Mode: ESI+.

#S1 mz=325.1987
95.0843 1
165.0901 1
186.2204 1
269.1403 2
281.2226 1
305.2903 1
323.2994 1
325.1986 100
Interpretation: Composition C16H30NaO5+; not identified further. Another ion of the same compound would help confirm this. RT = 398 s

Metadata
Organism or sample type: Homo sapiens
MS platform: maXis
Sample: material: feces
Project: Danone fermentation study
